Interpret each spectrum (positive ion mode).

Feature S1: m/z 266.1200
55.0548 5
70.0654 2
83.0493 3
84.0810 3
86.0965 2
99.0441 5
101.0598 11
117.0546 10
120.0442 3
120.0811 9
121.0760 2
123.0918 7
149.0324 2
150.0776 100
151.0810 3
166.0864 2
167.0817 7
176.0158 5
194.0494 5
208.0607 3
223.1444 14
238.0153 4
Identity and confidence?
Low-mass fragments fit 150.0776 C6H8N5+, 120.0811 C8H10N+, 101.0598 C5H9O2+, 99.0441 C5H7O2+, 55.0548 C4H7+. It comes off at 0.5 min.

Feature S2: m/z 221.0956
56.0501 10 C3H6N+
70.0656 4
72.0812 3
84.0810 4
86.0968 8 C5H12N+
104.0530 33 C4H10NS+
127.0870 16 C6H11N2O+
130.0500 5 C5H8NO3+
133.0320 34 C5H9O2S+
136.0759 3
138.0918 3
150.0586 100 C5H12NO2S+
156.1019 6 C8H14NO2+
163.0617 24
163.1227 11
173.0920 8 C7H13N2O3+
175.0879 10
179.1548 3
202.1439 4
204.0775 17
204.1026 10
221.0958 10 precursor
Which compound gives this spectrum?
Tentatively Alanyl-methionine, CSCCC(NC(=O)C(C)N)C(=O)O or a related isomer (C8H16N2O3S, [M+H]+). It comes off at 0.5 min.
Candidates for C8H16N2O3S [M+H]+, with the chance of each: Alanyl-methionine, CSCCC(NC(=O)C(C)N)C(=O)O (0.51); other (0.49)

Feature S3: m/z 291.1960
67.0546 7 C5H7+
69.0702 25 C5H9+
79.0545 7 C6H7+
81.0703 25 C6H9+
83.0857 15 C6H11+
87.0889 6
91.9117 7
93.0701 11 C7H9+
95.0854 10 C7H11+
97.1015 10 C7H13+
105.0702 7 C8H9+
107.0857 9 C8H11+
109.1014 11 C8H13+
119.0854 7 C9H11+
121.1012 9 C9H13+
133.1015 8 C10H13+
135.1170 7 C10H15+
145.1016 11 C11H13+
259.1308 12
259.1723 100
273.1851 11 C18H25O2+
291.1957 34 precursor
Best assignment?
C18H27O3+; most likely C18H26O3 as [M+H]+. No structure assigned. A better scan would help confirm this. It comes off at 5.6 min.
Candidates for C18H26O3 [M+H]+, with the chance of each: COC(=O)C1(C)CCCC2(C)C3CCC(=O)C=C3CCC12 (0.22); COC(=O)C1(C)CCCC2(C)C3=CC(=O)CCC3CCC12 (0.05); C=C1CCC2C(C(=O)OC)CCCC2(C)C1C=CC(C)=O (0.04); other (0.69)

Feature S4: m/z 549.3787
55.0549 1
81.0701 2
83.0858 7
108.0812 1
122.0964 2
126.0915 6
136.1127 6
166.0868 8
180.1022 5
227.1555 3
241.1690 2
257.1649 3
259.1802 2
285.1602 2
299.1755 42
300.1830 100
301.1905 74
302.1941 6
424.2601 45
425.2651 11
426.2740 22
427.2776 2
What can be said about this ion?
Low-mass fragments fit 166.0868 C9H12NO2+, 136.1127 C9H14N+, 126.0915 C7H12NO+, 83.0858 C6H11+. It comes off at 4.3 min.

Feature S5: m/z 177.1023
55.9350 8
58.0656 4
72.9374 2
88.0220 2
88.9688 2
90.9479 3
91.0544 3
107.9505 2
113.9638 2
119.0491 8 C8H7O+
120.0809 100 C8H10N+
121.0849 2
125.9614 3
128.9506 17
131.9743 4
135.9458 7
146.9616 9
153.9557 8
158.9627 3
159.9689 2
160.0508 5
172.9422 2
Identity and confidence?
C10H13N2O+; most likely C10H12N2O as [M+H]+. No structure assigned. It comes off at 0.9 min.

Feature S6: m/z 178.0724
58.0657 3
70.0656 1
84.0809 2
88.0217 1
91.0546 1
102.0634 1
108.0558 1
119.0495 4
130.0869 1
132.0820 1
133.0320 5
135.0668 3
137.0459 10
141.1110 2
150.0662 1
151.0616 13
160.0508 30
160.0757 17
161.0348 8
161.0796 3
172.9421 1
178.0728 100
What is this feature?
Ion formula C7H8N5O+; adduct and structure open. Another ion of the same compound would help confirm this. It comes off at 0.4 min.

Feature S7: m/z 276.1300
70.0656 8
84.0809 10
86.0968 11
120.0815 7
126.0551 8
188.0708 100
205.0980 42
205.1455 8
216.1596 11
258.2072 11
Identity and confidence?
Low-mass fragments fit 84.0809 C5H10N+, 70.0656 C4H8N+. It comes off at 2.2 min.

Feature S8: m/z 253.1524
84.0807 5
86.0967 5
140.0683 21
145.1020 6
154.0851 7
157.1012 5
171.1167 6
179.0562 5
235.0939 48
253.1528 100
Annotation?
Ion formula C11H22N2NaO3+; adduct and structure open. Another ion of the same compound would help confirm this. It comes off at 2.6 min.

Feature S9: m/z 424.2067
53.0305 5
70.0655 6 C4H8N+
72.0813 6 C4H10N+
81.9326 4
84.0441 4 C4H6NO+
84.0810 5 C5H10N+
86.0966 100 C5H12N+
87.0997 7
102.0554 9 C4H8NO2+
129.1022 6 C6H13N2O+
136.0763 8 C8H10NO+
165.0546 5 C9H9O3+
182.0822 9 C9H12NO3+
215.1393 33 C10H19N2O3+
243.1346 11 C11H19N2O4+
247.1074 8 C13H15N2O3+
293.1135 9 C14H17N2O5+
409.0636 6
Best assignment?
Tentatively Glu-Leu-Tyr, CC(C)CC(NC(=O)C(N)CCC(=O)O)C(=O)NC(Cc1ccc(O)cc1)C(=O)O or a related isomer (C20H29N3O7, [M+H]+). Likely class: Polypeptides. It comes off at 2.2 min.
Candidates for C20H29N3O7 [M+H]+, with the chance of each: Glu-Leu-Tyr, CC(C)CC(NC(=O)C(N)CCC(=O)O)C(=O)NC(Cc1ccc(O)cc1)C(=O)O (0.07); Leu-Glu-Tyr, CC(C)CC(N)C(=O)NC(CCC(=O)O)C(=O)NC(Cc1ccc(O)cc1)C(=O)O (0.05); Glu-Ile-Tyr, CCC(C)C(NC(=O)C(N)CCC(=O)O)C(=O)NC(Cc1ccc(O)cc1)C(=O)O (0.04); Ile-Glu-Tyr, CCC(C)C(N)C(=O)NC(CCC(=O)O)C(=O)NC(Cc1ccc(O)cc1)C(=O)O (0.03); other (0.81)

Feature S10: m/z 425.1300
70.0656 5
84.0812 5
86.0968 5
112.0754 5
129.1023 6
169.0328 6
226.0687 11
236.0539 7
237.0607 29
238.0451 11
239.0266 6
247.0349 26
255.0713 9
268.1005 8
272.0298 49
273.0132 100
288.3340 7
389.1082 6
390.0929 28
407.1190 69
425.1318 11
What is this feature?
Losses from the precursor: H2O to 407.1190, H2O + NH3 to 390.0929. Low-mass fragments fit 129.1023 C6H13N2O+. It comes off at 2.0 min.

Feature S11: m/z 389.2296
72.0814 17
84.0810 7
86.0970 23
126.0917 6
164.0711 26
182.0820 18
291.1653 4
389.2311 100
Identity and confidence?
Low-mass fragments fit 126.0917 C7H12NO+, 86.0970 C5H12N+, 84.0810 C5H10N+, 72.0814 C4H10N+. Possible markers: 86.0970 (leucine or isoleucine immonium), 84.0810 (lysine or pipecolate immonium). It comes off at 2.6 min.

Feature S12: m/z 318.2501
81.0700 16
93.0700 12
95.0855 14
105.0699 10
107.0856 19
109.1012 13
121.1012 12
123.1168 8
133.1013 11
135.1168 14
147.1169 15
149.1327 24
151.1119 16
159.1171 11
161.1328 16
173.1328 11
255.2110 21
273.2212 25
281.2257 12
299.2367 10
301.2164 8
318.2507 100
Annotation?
Best ion formula, uncertain: C21H33O2+. The selected precursor is its M+1 isotope peak. It comes off at 5.1 min.

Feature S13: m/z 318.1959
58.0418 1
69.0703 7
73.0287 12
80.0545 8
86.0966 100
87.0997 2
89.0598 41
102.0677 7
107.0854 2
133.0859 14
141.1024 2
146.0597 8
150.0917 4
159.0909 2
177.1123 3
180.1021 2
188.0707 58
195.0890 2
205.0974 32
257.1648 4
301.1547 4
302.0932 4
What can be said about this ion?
Low-mass fragments fit 89.0598 C4H9O2+, 86.0966 C5H12N+, 73.0287 C3H5O2+, 69.0703 C5H9+. Possible markers: 89.0598 (polyethylene glycol unit), 86.0966 (leucine or isoleucine immonium). It comes off at 3.1 min.

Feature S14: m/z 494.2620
69.0707 2
74.0606 5 C3H8NO+
103.9065 2
115.1372 2
120.0656 15 C4H10NO3+
127.0387 2
148.0734 28 C7H11NNaO+
159.1161 3
172.7993 2
180.1024 4 C10H14NO2+
202.0842 100 C10H13NNaO2+
203.0872 3
257.3075 2
315.1682 12 C16H24N2NaO3+
327.1682 44 C17H24N2NaO3+
328.1704 4
447.2465 4
451.6728 3
453.2595 4
Annotation?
Best ion formula, uncertain: C26H37N3NaO5+. Another ion of the same compound would help confirm this. It comes off at 4.5 min.

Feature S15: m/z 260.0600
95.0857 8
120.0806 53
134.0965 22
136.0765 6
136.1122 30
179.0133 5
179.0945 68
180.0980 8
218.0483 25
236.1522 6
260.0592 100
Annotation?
Low-mass fragments fit 136.1122 C9H14N+, 136.0765 C8H10NO+, 134.0965 C9H12N+, 120.0806 C8H10N+, 95.0857 C7H11+. Possible markers: 120.0806 (phenylalanine immonium). It comes off at 2.8 min.

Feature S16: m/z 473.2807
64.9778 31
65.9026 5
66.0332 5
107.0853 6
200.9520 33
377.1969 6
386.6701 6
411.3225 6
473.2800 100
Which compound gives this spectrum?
Low-mass fragments fit 107.0853 C8H11+, 66.0332 C4H4N+. It comes off at 6.5 min.

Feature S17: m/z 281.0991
56.0500 17 C3H6N+
61.0111 3
63.0489 1
72.0813 8 C4H10N+
86.0969 2
91.0545 2
104.0530 39 C4H10NS+
119.0493 8 C8H7O+
121.0648 3
136.0758 100 C8H10NO+
137.0795 2
150.0589 7 C5H12NO2S+
281.0992 11 precursor
Annotation?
[M+H]+ of C10H20N2O3S2; probably H-met-met-oh, CSCCC(N)C(=O)NC(CCSC)C(=O)O or a near isomer. It comes off at 2.1 min.
Candidates for C10H20N2O3S2 [M+H]+, with the chance of each: H-met-met-oh, CSCCC(N)C(=O)NC(CCSC)C(=O)O (0.70); other (0.30)

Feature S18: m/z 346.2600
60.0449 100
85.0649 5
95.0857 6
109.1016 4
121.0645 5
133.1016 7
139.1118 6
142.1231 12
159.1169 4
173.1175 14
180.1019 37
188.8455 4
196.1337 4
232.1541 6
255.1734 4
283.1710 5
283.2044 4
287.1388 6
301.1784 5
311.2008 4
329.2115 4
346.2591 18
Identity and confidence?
Low-mass fragments fit 173.1175 C9H17O3+, 142.1231 C8H16NO+, 139.1118 C9H15O+, 133.1016 C10H13+, 95.0857 C7H11+, 60.0449 C2H6NO+. Candidate ion formulas, none certain: C18H36NO5+ (71% of fragment height). It comes off at 3.7 min.

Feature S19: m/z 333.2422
81.0700 11 C6H9+
93.0700 11 C7H9+
95.0856 12 C7H11+
105.0702 13 C8H9+
107.0857 18 C8H11+
109.1013 18 C8H13+
119.0856 17 C9H11+
121.1013 14 C9H13+
133.1015 11 C10H13+
135.1169 14 C10H15+
145.1015 14 C11H13+
147.1171 17 C11H15+
157.1012 11 C12H13+
159.1171 12 C12H15+
171.1168 10 C13H15+
173.1332 10 C13H17+
209.1329 29
269.1900 19 C19H25O+
287.1993 23
297.2210 12 C21H29O+
315.1950 22
333.2425 100 precursor
Annotation?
Ion formula C21H33O3+; adduct and structure open. It comes off at 4.0 min.

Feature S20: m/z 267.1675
56.9349 5
66.8932 6
75.0885 6
91.0545 11 C7H7+
93.0705 6 C7H9+
95.0853 6 C7H11+
102.0549 11 C4H8NO2+
139.0503 8
148.0606 20
154.0836 28 C6H13NNaO2+
188.9728 6
207.1021 7
249.1119 8
255.1862 6
267.1687 100 precursor
What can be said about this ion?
C12H24N2NaO3+; most likely C12H24N2O3 as [M+Na]+. No structure assigned. It comes off at 3.0 min.
Candidates for C12H24N2O3 [M+Na]+, with the chance of each: Leucylleucine, CC(C)CC(N)C(=O)NC(CC(C)C)C(=O)O (0.13); other (0.87)

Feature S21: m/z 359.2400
60.0562 12
70.0655 55 C4H8N+
72.0812 17 C4H10N+
84.0447 5 C4H6NO+
84.0811 16 C5H10N+
86.0965 36 C5H12N+
112.0868 18 C5H10N3+
116.0710 6 C5H10NO2+
129.1022 20 C6H13N2O+
130.0501 10 C5H8NO3+
130.0864 10 C6H12NO2+
147.0758 18 C5H11N2O3+
147.1124 9 C6H15N2O2+
157.1337 10 C8H17N2O+
175.1196 14 C6H15N4O2+
183.1246 20 C8H15N4O+
185.1656 12 C10H21N2O+
211.1194 10 C9H15N4O2+
228.1466 9 C9H18N5O2+
246.1565 38 C9H20N5O3+
342.2131 5 C15H28N5O4+
359.2403 100 precursor
What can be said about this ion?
Tentatively Arg-Ala-Ile, CCC(C)C(NC(=O)C(C)NC(=O)C(N)CCCN=C(N)N)C(=O)O or a related isomer (C15H30N6O4, [M+H]+). Likely class: Polypeptides. It comes off at 0.4 min.
Candidates for C15H30N6O4 [M+H]+, with the chance of each: Arg-Ala-Ile, CCC(C)C(NC(=O)C(C)NC(=O)C(N)CCCN=C(N)N)C(=O)O (0.27); Arg-Ala-Leu, CC(C)CC(NC(=O)C(C)NC(=O)C(N)CCCN=C(N)N)C(=O)O (0.04); other (0.69)

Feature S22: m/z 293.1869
55.0548 3
67.0545 4 C5H7+
81.0701 12 C6H9+
83.0859 5 C6H11+
93.0699 4
95.0858 6 C7H11+
99.0803 4
105.0703 3
108.0808 34 C7H10N+
109.1013 6 C8H13+
121.1013 5 C9H13+
126.0914 6 C7H12NO+
133.1011 3
137.0597 4 C8H9O2+
145.1017 3
150.0917 15 C9H12NO+
151.1121 14 C10H15O+
159.1169 6 C12H15+
168.1021 100 C9H14NO2+
177.1277 5 C12H17O+
275.7047 3
293.1830 5 precursor
What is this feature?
Best ion formula, uncertain: C16H25N2O3+. A better scan would help confirm this. It comes off at 4.8 min.

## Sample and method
Source: Rattus norvegicus
Mass spectrometer: Q Exactive
Preparation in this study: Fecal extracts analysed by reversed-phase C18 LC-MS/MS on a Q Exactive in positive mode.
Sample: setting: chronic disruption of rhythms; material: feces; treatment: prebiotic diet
Study: ONR Primary - Rat - fecal
